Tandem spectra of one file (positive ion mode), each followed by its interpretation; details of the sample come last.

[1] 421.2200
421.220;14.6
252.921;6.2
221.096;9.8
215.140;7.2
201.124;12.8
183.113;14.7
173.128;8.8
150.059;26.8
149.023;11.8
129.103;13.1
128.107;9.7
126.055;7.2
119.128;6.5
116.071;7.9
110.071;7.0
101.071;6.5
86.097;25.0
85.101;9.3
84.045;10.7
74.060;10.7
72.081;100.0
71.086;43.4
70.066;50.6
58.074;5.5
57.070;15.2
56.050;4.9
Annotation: Small ions: 129.103 C6H13N2O+, 119.128 C4H15N4+, 116.071 C5H10NO2+, 110.071 C5H8N3+, 101.071 C4H9N2O+, 86.097 C5H12N+, 85.101 C6H13+, 84.045 C4H6NO+, 74.060 C3H8NO+, 72.081 C4H10N+, 71.086 C5H11+, 70.066 C4H8N+, 57.070 C4H9+. Observed at 1.2 min.

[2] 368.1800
228.982;5.1
223.109;24.6 C11H15N2O3+
221.128;6.7 C12H17N2O2+
209.765;5.0
203.066;7.2 C7H11N2O5+
187.108;21.4 C8H15N2O3+
184.072;6.8 C7H10N3O3+
182.082;11.9 C9H12NO3+
175.072;12.3 C6H11N2O4+
166.086;52.4 C9H12NO2+
159.113;100.0 C7H15N2O2+
157.061;7.2 C6H9N2O3+
136.076;24.2 C8H10NO+
130.064;5.9
129.102;22.5 C6H13N2O+
120.081;69.7 C8H10N+
110.072;8.5 C5H8N3+
90.977;6.5
87.055;9.6 C3H7N2O+
86.096;20.6 C5H12N+
84.081;23.7 C5H10N+
84.044;7.6 C4H6NO+
74.061;9.0 C3H8NO+
72.081;50.8 C4H10N+
70.066;30.9 C4H8N+
60.056;4.3
60.045;11.0 C2H6NO+
Annotation: Tentatively Ser-Val-Tyr, CC(C)C(NC(=O)C(N)CO)C(=O)NC(Cc1ccc(O)cc1)C(=O)O or a related isomer (C17H25N3O6, [M+H]+). Observed at 1.2 min.
Structure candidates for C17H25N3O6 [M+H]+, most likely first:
- Ser-Val-Tyr, CC(C)C(NC(=O)C(N)CO)C(=O)NC(Cc1ccc(O)cc1)C(=O)O 0.28
- Val-Ser-Tyr, CC(C)C(N)C(=O)NC(CO)C(=O)NC(Cc1ccc(O)cc1)C(=O)O 0.05
- something else 0.67

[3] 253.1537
253.153;100.0 C11H22N2NaO3+ (precursor)
236.055;5.3
210.951;4.4
207.113;4.5
195.113;3.8
193.098;4.4
166.073;5.2
156.075;3.4
154.084;4.5 C6H13NNaO2+
147.113;15.4 C6H15N2O2+
140.069;5.7 C5H11NNaO2+
136.076;14.0 C8H10NO+
132.102;3.6 C6H14NO2+
130.086;16.8 C6H12NO2+
129.103;23.0 C6H13N2O+
120.081;21.3 C8H10N+
116.071;3.6 C5H10NO2+
114.103;3.8
110.071;14.1
109.076;10.5 C6H9N2+
107.086;3.4 C8H11+
104.107;3.4 C5H14NO+
104.053;7.1
103.039;4.3 C4H7O3+
88.040;4.3 C3H6NO2+
87.100;3.8
86.097;47.7 C5H12N+
84.960;4.1
84.081;40.1 C5H10N+
84.045;5.4 C4H6NO+
72.081;35.0 C4H10N+
70.065;23.3 C4H8N+
61.011;3.7
60.056;3.5
60.045;5.0 C2H6NO+
56.050;12.4 C3H6N+
Annotation: Ion formula probably C11H22N2NaO3+. Observed at 1.2 min.

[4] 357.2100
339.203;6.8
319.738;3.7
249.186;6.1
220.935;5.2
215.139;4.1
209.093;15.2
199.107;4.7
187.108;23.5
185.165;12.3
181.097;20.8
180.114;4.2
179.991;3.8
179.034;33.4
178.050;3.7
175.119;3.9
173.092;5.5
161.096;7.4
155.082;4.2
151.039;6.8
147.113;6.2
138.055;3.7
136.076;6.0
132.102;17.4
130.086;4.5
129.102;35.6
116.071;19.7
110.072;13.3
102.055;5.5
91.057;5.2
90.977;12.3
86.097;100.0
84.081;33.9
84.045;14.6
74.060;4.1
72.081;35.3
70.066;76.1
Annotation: Small ions: 173.092 C7H13N2O3+, 147.113 C6H15N2O2+, 136.076 C8H10NO+, 116.071 C5H10NO2+, 102.055 C4H8NO2+, 86.097 C5H12N+, 84.081 C5H10N+, 84.045 C4H6NO+, 72.081 C4H10N+, 70.066 C4H8N+. Observed at 1.3 min.

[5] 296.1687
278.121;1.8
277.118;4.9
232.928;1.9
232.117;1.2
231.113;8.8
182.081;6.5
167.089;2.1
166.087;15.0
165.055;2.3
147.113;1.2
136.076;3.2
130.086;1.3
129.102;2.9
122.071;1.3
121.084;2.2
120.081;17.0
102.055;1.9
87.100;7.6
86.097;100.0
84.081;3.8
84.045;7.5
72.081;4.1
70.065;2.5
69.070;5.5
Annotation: Tentatively H-Leu-Tyr-OH, CC(C)CC(N)C(=O)NC(Cc1ccc(O)cc1)C(=O)O or a related isomer (C15H22N2O4, [M+H]+). The selected precursor is its M+1 isotope peak. Observed at 1.2 min.

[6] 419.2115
405.899;5.7
336.724;5.4
318.236;5.3
288.119;6.2 C11H18N3O6+
247.129;10.8 C10H19N2O5+
243.134;12.1 C11H19N2O4+
219.134;6.7 C9H19N2O4+
216.098;9.2 C8H14N3O4+
201.124;7.5 C9H17N2O3+
198.088;5.9 C8H12N3O3+
189.124;7.5 C8H17N2O3+
189.087;7.6 C7H13N2O4+
173.129;6.0 C8H17N2O2+
173.092;24.5 C7H13N2O3+
159.077;32.4 C6H11N2O3+
149.024;83.2 C8H5O3+
143.118;5.6 C7H15N2O+
141.066;9.8 C6H9N2O2+
132.102;35.5 C6H14NO2+
129.102;9.1 C6H13N2O+
129.066;5.2 C5H9N2O2+
120.081;6.6 C8H10N+
110.071;24.9 C5H8N3+
102.055;21.5 C4H8NO2+
101.071;21.2 C4H9N2O+
90.977;9.7
86.097;61.6 C5H12N+
85.101;75.9 C6H13+
84.081;10.9 C5H10N+
84.045;20.5 C4H6NO+
74.060;48.1 C3H8NO+
72.081;33.5 C4H10N+
71.086;100.0 C5H11+
70.065;21.4 C4H8N+
60.045;10.1 C2H6NO+
57.070;47.6 C4H9+
Annotation: Ion formula probably C17H31N4O8+. This scan alone may not settle the call. Observed at 1.3 min.

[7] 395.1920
395.189;5.4 C18H27N4O6+ (precursor)
279.099;4.8 C13H15N2O5+
263.075;3.2
215.103;4.6 C9H15N2O4+
214.118;25.3 C9H16N3O3+
197.092;6.8 C9H13N2O3+
187.108;24.2 C8H15N2O3+
186.124;19.5 C8H16N3O2+
182.082;11.2 C9H12NO3+
169.097;14.3 C8H13N2O2+
165.055;4.7 C9H9O3+
136.824;2.9
136.076;12.9 C8H10NO+
129.102;12.5 C6H13N2O+
127.087;6.7 C6H11N2O+
120.081;28.6 C8H10N+
110.072;6.3 C5H8N3+
103.874;3.1
101.869;2.9
87.055;3.5
86.097;22.6 C5H12N+
84.081;7.3 C5H10N+
84.044;3.8
72.081;100.0 C4H10N+
70.066;4.8 C4H8N+
60.045;2.8
55.055;3.0
Annotation: Tentatively Asn-Val-Tyr, CC(C)C(NC(=O)C(N)CC(N)=O)C(=O)NC(Cc1ccc(O)cc1)C(=O)O or a related isomer (C18H26N4O6, [M+H]+). Observed at 1.3 min.
Structure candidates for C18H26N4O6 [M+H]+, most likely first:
- Asn-Val-Tyr, CC(C)C(NC(=O)C(N)CC(N)=O)C(=O)NC(Cc1ccc(O)cc1)C(=O)O 0.51
- Val-Asn-Tyr, CC(C)C(N)C(=O)NC(CC(N)=O)C(=O)NC(Cc1ccc(O)cc1)C(=O)O 0.04
- something else 0.45

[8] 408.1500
390.177;3.6
359.117;4.4
358.114;21.2 C15H20NO9+
340.103;3.6
280.080;3.9
246.096;3.6
238.072;21.3
220.060;6.3 C11H10NO4+
196.060;20.4 C9H10NO4+
186.077;4.6 C8H12NO4+
183.113;5.9
182.128;11.1
182.081;13.0 C9H12NO3+
182.045;19.4 C8H8NO4+
180.037;5.7
179.034;100.0 C9H7O4+
178.050;28.6 C9H8NO3+
168.065;5.7 C8H10NO3+
151.039;41.1 C8H7O3+
150.055;17.2 C8H8NO2+
147.113;4.1
144.066;3.7
138.055;33.1 C7H8NO2+
136.076;10.0 C8H10NO+
134.060;5.4 C8H8NO+
132.077;4.4
129.102;14.0
123.044;3.7
122.060;3.8
120.081;6.2 C8H10N+
86.097;13.9 C5H12N+
84.081;10.3 C5H10N+
84.045;6.4 C4H6NO+
72.081;20.5 C4H10N+
70.065;16.3 C4H8N+
60.045;11.5 C2H6NO+
Annotation: C16H26NO11+; most likely C16H25NO11 as [M+H]+. No structure assigned. Likely class: Organooxygen compounds. Observed at 1.2 min.
Structure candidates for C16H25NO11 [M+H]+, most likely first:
- COC1(C(=O)O)CC(O)C(NC(C)=O)C(C(OC(C)=O)C(O)COC(C)=O)O1 (in silico) 0.08
- COC1(C(=O)O)CC(OC(C)=O)C(NC(C)=O)C(C(O)C(O)COC(C)=O)O1 0.04
- something else 0.88

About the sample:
Organism: Rattus norvegicus
Instrument: Q Exactive
Material: feces
Project: ONR RatStudy
MassIVE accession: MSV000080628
